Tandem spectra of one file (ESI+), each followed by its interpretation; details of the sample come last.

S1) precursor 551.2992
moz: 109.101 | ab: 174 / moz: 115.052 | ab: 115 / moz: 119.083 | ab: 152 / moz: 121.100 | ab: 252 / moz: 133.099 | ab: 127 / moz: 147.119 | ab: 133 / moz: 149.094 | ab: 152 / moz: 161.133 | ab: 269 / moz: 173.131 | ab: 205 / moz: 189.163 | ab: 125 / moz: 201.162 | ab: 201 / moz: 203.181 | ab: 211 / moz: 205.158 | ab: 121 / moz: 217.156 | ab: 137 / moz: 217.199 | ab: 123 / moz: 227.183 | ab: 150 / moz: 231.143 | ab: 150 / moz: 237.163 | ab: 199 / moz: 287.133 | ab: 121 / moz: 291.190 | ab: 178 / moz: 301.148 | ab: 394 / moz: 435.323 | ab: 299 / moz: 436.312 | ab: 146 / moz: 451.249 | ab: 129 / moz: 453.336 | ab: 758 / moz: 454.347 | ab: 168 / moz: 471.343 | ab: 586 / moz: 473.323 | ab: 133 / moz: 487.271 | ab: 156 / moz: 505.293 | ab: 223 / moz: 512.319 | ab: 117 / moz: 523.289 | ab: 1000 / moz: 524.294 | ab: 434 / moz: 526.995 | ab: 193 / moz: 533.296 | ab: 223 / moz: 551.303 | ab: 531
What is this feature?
Mass differences fit CH2O2 to 505.293, SO3 to 471.343. Fragments with one fitting formula: 161.133 C12H17+, 109.101 C8H13+. No confident formula. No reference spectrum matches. Elutes at 4.5 min.

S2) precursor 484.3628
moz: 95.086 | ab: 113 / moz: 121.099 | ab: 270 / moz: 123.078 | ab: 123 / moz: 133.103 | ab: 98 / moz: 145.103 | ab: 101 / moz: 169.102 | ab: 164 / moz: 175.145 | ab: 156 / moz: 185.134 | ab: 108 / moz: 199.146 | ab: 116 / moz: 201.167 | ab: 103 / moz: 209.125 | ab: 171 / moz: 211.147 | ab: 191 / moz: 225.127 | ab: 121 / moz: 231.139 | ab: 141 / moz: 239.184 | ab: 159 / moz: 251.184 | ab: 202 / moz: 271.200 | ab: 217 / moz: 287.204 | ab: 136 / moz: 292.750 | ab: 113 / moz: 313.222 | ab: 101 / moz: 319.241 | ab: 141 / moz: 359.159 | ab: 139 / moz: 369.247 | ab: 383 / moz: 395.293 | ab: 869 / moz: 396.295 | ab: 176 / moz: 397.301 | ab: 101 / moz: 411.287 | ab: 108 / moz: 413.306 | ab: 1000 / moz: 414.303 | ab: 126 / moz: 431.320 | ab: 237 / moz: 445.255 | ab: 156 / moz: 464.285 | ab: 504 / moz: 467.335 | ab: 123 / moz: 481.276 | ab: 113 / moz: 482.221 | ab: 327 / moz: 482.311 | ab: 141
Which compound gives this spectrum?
The ion is C27H50NO6+. Elutes at 4.5 min.

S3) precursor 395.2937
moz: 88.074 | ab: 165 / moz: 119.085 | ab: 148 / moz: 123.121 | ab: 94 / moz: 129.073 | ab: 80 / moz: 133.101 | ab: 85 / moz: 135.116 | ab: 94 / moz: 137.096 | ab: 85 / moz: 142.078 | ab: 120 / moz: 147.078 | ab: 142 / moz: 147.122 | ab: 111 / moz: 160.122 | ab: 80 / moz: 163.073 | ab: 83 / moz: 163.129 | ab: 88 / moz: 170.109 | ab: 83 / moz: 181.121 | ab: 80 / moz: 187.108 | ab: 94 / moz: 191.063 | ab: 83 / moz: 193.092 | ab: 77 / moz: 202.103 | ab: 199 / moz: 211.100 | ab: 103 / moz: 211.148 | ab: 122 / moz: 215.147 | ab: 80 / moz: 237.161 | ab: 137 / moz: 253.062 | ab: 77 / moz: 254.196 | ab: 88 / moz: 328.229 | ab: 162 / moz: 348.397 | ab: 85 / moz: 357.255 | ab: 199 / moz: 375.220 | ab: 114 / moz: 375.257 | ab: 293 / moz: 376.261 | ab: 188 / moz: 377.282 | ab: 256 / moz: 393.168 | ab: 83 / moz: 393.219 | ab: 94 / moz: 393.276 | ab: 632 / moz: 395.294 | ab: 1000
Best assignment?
The ion is C27H39O2+. May be an in-source fragment. Elutes at 4.5 min.

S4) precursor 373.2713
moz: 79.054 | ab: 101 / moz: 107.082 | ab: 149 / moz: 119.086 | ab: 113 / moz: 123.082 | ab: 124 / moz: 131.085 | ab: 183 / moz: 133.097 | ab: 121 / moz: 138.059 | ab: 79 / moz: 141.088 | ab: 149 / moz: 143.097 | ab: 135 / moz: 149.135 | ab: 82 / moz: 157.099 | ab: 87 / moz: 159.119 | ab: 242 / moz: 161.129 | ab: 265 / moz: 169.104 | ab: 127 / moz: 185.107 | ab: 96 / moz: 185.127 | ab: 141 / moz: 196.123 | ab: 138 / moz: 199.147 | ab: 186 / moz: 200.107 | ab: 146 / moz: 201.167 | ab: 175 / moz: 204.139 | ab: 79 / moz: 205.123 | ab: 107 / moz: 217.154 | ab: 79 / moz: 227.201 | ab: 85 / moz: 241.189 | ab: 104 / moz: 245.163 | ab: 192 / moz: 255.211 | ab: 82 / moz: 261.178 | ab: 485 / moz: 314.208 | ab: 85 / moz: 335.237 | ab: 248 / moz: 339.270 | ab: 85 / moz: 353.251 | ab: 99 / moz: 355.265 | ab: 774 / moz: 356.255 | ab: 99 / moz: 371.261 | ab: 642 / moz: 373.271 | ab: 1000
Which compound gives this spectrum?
The ion is C24H37O3+. A better scan would help confirm this. Elutes at 4.5 min.

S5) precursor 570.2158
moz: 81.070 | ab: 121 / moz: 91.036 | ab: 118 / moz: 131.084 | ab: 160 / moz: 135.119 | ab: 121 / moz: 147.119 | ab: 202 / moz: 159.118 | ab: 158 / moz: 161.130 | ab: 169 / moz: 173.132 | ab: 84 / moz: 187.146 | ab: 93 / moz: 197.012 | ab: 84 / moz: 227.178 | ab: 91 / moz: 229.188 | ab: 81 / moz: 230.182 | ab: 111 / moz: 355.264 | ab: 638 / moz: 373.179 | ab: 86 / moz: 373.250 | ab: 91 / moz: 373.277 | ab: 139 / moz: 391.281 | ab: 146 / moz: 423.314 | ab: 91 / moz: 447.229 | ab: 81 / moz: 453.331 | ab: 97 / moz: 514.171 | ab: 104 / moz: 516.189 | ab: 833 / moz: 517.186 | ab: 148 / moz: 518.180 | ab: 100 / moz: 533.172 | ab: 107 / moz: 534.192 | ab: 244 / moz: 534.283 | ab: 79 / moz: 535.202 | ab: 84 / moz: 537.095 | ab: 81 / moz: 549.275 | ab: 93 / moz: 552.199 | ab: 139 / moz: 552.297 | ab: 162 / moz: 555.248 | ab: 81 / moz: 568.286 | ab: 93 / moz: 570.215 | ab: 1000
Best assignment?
Fragments with one fitting formula: 173.132 C13H17+, 81.070 C6H9+. No confident formula. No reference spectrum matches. Elutes at 4.6 min.

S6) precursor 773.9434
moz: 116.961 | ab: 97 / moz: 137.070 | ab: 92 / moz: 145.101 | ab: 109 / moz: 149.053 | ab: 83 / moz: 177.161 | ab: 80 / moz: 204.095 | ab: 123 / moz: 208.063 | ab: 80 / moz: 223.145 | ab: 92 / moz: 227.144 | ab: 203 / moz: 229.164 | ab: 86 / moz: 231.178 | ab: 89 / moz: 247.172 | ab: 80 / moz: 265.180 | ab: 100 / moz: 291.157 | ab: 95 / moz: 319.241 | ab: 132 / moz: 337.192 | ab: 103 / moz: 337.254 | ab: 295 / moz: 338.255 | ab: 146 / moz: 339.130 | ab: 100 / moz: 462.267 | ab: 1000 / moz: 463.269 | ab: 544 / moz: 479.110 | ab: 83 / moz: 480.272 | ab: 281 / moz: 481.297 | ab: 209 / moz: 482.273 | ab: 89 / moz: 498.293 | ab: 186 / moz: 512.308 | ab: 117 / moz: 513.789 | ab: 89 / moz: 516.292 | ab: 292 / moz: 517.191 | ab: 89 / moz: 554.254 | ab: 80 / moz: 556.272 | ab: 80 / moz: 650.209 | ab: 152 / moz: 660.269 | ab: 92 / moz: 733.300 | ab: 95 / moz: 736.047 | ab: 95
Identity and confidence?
Fragments with one fitting formula: 145.101 C11H13+. No confident formula. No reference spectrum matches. Elutes at 4.6 min.

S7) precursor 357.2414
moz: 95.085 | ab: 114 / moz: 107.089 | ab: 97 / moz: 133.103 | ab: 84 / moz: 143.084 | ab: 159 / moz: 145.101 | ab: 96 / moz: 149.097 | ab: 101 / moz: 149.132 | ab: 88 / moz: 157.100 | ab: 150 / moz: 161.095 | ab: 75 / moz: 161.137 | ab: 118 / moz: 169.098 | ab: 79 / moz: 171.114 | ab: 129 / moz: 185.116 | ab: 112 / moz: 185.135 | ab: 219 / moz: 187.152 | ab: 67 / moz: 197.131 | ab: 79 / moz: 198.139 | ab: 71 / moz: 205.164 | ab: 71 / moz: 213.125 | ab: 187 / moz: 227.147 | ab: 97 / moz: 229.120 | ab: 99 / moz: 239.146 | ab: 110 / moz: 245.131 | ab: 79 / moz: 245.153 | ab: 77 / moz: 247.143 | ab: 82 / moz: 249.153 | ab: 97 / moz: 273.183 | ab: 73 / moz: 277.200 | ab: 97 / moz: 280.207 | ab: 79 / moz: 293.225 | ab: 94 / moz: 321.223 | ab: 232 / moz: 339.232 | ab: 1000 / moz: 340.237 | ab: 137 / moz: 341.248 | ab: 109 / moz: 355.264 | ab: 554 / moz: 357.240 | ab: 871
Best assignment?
C23H33O3+; most likely C23H32O3 as [M+H]+. No structure assigned. Elutes at 4.6 min.

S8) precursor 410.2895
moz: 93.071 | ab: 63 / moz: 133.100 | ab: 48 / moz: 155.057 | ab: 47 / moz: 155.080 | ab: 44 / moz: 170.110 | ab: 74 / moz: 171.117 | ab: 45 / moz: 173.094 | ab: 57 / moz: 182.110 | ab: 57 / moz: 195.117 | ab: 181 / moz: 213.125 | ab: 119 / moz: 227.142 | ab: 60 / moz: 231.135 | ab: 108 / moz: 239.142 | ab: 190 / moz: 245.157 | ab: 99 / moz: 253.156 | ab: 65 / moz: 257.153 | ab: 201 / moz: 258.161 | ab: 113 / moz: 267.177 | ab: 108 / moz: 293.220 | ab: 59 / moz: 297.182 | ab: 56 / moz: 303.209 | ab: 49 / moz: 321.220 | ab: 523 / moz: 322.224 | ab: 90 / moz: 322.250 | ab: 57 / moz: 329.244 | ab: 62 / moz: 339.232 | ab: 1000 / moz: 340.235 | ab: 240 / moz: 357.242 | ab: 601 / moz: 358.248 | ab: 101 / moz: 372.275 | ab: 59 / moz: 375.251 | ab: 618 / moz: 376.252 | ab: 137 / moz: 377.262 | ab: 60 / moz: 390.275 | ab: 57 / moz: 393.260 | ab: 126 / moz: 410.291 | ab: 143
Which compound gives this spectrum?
C23H40NO5+; most likely C23H36O5 as [M+NH4]+. No structure assigned. Class: Steroids and steroid derivatives. Elutes at 4.6 min.
Peaks:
- m/z 133.100 C10H13+
- m/z 171.117 C13H15+
- m/z 195.117 C15H15+
- m/z 321.220 C23H29O+ (H11NO4 lost)
- m/z 339.232 C23H31O2+ (H9NO3 lost)
- m/z 357.242 C23H33O3+ (2 H2O + NH3 lost)
- m/z 358.248 C23H34O3+•
- m/z 372.275 C20H38NO5+ (C3H2 lost)
- m/z 375.251 C23H35O4+ (H2O + NH3 lost)
- m/z 410.291 precursor
Possible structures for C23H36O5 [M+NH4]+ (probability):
- CC(CC(=O)O)C1CCC2C3C(=O)CC4CC(O)CCC4(C)C3CC(O)C12C 0.24
- CC12CCC(O)CC1CC(=O)C1C2CC(O)C2(C)C(CCCC(=O)O)CCC12 0.07
- CCCC1(C(O)CC=CC2C(O)CC(=O)C2CC=CCCCC(=O)O)CCC1 0.06
- CC(CCC(=O)O)C1CCC2C3C(O)CC4CC(O)CCC4(C)C3CC3OC312 0.03
- not listed 0.60

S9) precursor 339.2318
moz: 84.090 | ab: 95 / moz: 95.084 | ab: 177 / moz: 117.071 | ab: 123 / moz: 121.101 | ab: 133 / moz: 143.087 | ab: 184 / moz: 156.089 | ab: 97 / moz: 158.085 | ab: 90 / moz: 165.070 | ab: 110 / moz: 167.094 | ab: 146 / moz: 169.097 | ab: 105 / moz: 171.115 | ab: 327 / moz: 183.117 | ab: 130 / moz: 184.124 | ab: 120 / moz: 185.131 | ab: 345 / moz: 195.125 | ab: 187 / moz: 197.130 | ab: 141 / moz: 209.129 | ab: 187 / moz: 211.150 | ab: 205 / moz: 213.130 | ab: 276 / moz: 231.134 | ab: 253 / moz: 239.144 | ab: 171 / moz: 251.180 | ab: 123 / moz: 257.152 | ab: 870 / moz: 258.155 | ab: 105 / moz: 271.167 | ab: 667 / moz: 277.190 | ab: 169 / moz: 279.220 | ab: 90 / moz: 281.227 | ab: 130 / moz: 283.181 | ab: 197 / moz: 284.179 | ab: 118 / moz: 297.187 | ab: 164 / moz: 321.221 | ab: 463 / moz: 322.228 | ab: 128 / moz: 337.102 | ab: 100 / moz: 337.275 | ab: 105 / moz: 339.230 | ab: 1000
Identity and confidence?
Tentative composition C23H31O2+. Elutes at 4.6 min.

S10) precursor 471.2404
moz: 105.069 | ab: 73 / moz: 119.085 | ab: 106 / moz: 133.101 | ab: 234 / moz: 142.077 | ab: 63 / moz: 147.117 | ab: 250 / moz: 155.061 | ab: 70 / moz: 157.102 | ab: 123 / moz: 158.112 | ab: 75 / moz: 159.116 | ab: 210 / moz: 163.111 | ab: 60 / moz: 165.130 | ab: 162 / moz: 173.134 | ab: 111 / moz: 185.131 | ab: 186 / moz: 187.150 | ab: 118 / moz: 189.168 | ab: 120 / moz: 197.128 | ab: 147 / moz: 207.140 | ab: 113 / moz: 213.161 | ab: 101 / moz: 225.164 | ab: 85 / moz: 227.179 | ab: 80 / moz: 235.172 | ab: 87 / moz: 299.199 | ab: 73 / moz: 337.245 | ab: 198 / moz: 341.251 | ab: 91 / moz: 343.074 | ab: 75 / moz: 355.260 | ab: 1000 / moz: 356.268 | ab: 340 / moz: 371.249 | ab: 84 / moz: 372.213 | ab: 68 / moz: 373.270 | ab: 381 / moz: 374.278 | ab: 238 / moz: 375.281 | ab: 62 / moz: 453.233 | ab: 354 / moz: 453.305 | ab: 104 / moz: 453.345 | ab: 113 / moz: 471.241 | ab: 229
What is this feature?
Tentative composition C24H39O7S+. A better scan would help confirm this. Much of the strong signal is not assigned to this ion. Elutes at 4.6 min.

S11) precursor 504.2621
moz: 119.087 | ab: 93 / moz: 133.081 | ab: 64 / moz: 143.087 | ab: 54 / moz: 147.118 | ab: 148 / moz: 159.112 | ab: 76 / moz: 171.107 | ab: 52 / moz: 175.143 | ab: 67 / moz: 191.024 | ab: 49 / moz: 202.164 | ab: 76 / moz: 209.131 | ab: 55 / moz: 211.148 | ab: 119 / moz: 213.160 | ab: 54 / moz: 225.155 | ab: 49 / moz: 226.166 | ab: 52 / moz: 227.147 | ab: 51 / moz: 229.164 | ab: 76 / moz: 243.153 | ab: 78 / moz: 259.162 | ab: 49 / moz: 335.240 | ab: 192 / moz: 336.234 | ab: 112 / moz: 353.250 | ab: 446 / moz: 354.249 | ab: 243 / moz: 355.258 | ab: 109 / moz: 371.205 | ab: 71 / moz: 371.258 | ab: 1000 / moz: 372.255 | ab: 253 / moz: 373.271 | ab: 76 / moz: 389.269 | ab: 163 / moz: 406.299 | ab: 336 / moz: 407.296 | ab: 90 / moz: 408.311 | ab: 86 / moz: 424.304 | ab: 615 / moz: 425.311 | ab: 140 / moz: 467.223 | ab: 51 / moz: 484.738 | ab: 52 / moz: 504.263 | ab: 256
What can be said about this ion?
Tentative composition C24H42NO8S+. Another ion of the same compound would help confirm this. Elutes at 4.7 min.
Peaks:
- m/z 211.148 C16H19+
- m/z 227.147 C13H23OS+
- m/z 336.234 C20H34NOS+ (C4H8O7 lost)
- m/z 353.250 C21H37O2S+ (C3H5NO6 lost)
- m/z 354.249 C16H36NO7+ (C8H6OS lost)
- m/z 371.205 C19H31O7+ (C5H11NOS lost)
- m/z 372.255 C20H38NO3S+ (C4H4O5 lost)
- m/z 408.311 C24H42NO4+ (O4S lost)
- m/z 424.304 C24H42NO5+ (SO3 lost)
- m/z 504.263 precursor

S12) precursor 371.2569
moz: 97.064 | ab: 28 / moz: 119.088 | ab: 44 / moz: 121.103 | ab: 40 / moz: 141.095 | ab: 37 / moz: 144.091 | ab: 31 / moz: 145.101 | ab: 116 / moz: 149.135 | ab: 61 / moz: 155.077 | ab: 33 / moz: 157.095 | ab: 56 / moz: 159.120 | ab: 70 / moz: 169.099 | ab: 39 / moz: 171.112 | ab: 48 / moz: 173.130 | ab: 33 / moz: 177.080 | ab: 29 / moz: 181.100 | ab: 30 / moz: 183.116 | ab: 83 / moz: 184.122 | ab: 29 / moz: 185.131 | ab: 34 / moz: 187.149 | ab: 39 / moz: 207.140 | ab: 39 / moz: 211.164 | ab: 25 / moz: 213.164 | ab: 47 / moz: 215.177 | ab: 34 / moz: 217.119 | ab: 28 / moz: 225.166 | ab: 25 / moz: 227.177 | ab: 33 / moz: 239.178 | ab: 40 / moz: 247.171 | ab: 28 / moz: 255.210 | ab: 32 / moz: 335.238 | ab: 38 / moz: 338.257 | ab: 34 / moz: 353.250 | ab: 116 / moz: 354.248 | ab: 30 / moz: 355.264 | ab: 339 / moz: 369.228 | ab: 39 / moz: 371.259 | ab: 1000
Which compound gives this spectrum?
The ion is C24H35O3+. May be an in-source fragment. Elutes at 4.7 min.

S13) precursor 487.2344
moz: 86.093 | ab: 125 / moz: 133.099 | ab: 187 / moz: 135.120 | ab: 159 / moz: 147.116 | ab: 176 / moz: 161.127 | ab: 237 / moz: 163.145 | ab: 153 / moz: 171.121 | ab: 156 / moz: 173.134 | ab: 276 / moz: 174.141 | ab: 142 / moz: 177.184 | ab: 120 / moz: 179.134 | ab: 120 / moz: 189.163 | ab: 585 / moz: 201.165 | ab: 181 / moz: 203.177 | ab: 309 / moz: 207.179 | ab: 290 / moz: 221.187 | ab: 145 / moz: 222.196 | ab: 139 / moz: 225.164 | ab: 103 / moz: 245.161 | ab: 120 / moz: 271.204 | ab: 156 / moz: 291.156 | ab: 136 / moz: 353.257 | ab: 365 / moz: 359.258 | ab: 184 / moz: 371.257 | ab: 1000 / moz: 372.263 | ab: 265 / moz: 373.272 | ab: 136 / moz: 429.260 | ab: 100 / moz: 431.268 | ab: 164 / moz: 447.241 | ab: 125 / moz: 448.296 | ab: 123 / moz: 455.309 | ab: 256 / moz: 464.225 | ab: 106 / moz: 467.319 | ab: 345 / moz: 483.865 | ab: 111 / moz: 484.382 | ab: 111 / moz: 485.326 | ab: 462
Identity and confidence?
Tentative composition C24H39O8S+. A better scan would help confirm this. Much of the strong signal is not assigned to this ion. Elutes at 4.7 min.

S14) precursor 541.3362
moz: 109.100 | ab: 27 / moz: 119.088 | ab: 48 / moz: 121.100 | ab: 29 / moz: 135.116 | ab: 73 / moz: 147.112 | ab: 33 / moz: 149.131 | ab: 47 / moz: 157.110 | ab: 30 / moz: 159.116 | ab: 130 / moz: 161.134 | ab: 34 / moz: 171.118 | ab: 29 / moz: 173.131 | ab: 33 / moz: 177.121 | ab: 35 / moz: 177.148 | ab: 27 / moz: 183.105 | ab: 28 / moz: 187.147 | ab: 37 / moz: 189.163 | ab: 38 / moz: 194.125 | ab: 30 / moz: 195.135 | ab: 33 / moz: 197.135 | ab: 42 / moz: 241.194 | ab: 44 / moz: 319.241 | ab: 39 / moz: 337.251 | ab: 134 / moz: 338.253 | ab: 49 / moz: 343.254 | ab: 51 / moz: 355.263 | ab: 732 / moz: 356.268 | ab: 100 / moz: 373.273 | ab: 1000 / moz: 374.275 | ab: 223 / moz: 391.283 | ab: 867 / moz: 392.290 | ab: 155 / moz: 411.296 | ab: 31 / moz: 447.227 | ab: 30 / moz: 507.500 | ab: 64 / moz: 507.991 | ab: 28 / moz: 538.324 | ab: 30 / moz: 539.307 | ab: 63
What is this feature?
C29H49O9+; most likely C29H48O9 as [M+H]+. No structure assigned. Class: Steroids and steroid derivatives. Elutes at 4.7 min.
Peaks:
- m/z 135.116 C10H15+
- m/z 159.116 C12H15+
- m/z 241.194 C18H25+
- m/z 373.273 C24H37O3+ (C5H12O6 lost)
- m/z 391.283 C24H39O4+ (C5H10O5 lost)
- m/z 392.290 C24H40O4+•

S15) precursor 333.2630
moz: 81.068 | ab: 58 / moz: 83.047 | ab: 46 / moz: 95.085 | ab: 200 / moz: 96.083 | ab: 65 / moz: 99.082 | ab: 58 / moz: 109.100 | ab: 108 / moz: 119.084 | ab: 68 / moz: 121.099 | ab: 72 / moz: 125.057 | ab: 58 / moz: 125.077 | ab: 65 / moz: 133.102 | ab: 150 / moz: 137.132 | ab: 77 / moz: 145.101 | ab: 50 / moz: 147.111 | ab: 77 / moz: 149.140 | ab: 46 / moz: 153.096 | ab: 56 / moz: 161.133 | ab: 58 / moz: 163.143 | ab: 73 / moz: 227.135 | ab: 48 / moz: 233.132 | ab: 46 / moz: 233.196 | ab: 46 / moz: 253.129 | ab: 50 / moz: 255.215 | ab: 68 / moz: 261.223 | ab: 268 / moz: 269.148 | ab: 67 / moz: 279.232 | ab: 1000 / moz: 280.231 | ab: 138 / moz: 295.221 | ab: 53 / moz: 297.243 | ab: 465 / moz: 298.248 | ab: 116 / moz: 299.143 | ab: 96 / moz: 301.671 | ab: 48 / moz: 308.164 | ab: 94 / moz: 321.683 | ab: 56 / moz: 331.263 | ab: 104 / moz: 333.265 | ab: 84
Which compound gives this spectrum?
C18H37O5+; most likely C18H36O5 as [M+H]+. No structure assigned. Class: Fatty Acyls. Elutes at 4.7 min.
Peaks:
- m/z 95.085 C7H11+
- m/z 137.132 C10H17+ (C8H20O5 lost)
- m/z 145.101 C11H13+ (C7H24O5 lost)
- m/z 279.232 C18H31O2+ (3 H2O lost)
- m/z 297.243 C18H33O3+ (2 H2O lost)
Possible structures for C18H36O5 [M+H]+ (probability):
- Isophloionolic acid, O=C(O)CCCCCCCC(O)C(O)CCCCCCCCO 0.14
- 9,10,12-trihydroxyoctadecanoic acid, CCCCCCC(O)CC(O)C(O)CCCCCCCC(=O)O 0.05
- 9,10,13-trihydroxystearic acid, CCCCCC(O)CCC(O)C(O)CCCCCCCC(=O)O 0.05
- not listed 0.76

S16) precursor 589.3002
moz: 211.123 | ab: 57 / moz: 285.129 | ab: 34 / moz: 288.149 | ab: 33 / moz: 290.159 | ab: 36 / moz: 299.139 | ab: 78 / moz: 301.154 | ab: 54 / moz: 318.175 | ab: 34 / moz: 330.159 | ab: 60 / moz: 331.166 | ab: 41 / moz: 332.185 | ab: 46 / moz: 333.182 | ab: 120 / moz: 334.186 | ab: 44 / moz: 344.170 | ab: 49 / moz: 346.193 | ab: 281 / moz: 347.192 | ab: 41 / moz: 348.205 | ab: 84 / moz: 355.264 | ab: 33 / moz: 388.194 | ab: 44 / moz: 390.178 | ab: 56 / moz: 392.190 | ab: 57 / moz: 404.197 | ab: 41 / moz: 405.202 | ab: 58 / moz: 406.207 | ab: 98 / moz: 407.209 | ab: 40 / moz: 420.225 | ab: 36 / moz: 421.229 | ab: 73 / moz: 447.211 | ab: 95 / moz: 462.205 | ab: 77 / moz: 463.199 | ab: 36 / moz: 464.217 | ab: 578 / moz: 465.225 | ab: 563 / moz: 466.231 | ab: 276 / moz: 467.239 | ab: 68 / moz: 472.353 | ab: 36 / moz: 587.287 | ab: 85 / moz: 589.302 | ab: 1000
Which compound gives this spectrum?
C33H41N4O6+; most likely C33H40N4O6 as [M+H]+. No structure assigned. Class: Tetrapyrroles and derivatives. Elutes at 4.7 min.
Peaks:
- m/z 211.123 C14H15N2+
- m/z 288.149 C19H18N3+
- m/z 290.159 C13H24NO6+
- m/z 299.139 C17H19N2O3+
- m/z 301.154 C17H21N2O3+
- m/z 330.159 C21H20N3O+
- m/z 332.185 C19H26NO4+
- m/z 333.182 C18H25N2O4+
- m/z 346.193 C24H26O2+•
- m/z 347.192 C14H27N4O6+
- m/z 348.205 C22H26N3O+
- m/z 355.264 C24H35O2+
- m/z 404.197 C24H26N3O3+ (C9H15NO3 lost)
- m/z 405.202 C21H29N2O6+ (C12H12N2 lost)
- m/z 406.207 C21H30N2O6+•
- m/z 462.205 C31H28NO3+ (C2H13N3O3 lost)
- m/z 464.217 C26H30N3O5+ (C7H11NO lost)
- m/z 465.225 C28H33O6+ (C5H8N4 lost)
- m/z 467.239 C26H33N3O5+•
- m/z 589.302 precursor
Possible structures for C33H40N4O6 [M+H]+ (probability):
- CC=C1C(=CC2=NC(=Cc3[nH]c(CC4NC(=O)C(CC)=C4C)c(C)c3CCC(=O)O)C(CCC(=O)O)=C2C)NC(=O)C1C (in silico) 0.13
- not listed 0.87

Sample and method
Species: Mus musculus
Acquired on: maXis
This injection: health: autism spectrum disorder model
Study: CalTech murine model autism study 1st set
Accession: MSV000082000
